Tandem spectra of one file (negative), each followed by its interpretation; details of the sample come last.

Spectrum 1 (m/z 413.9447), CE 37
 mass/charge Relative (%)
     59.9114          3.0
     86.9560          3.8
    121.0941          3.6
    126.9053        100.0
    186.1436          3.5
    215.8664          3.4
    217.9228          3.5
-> Likely inorganic or metal-containing ion. Confidence 0.65. Eluted at 2992 s.

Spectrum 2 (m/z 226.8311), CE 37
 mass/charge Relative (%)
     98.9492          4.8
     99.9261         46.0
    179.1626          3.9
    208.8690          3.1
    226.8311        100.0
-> Likely inorganic or metal-containing ion. Confidence 0.65. Eluted at 2992 s.

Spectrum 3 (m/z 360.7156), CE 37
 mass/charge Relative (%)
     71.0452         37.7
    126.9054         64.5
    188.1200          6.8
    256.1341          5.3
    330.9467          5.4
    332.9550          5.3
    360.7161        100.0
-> Likely inorganic or metal-containing ion. Confidence 0.80. Eluted at 2993 s.

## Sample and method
Sample origin: Mus musculus
Acquired on: Thermo Q Exactive Plus Orbitrap
Preparation in this study: Hepatocytes extracted on dry ice with 80:20 methanol:water, dried, reconstituted in acetonitrile:methanol:water; mixed mode HILICpak VT50 2D column, Q Exactive Plus, negative ESI, full MS 65-975 m/z.
Material: primary hepatocytes
Treatment: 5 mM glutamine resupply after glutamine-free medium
Genotype: wild type
Time: 60 min after glutamine
This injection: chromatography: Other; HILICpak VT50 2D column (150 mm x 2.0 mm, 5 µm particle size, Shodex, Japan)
Data set: GLS2KO vs WT mouse hepatocytes
Repository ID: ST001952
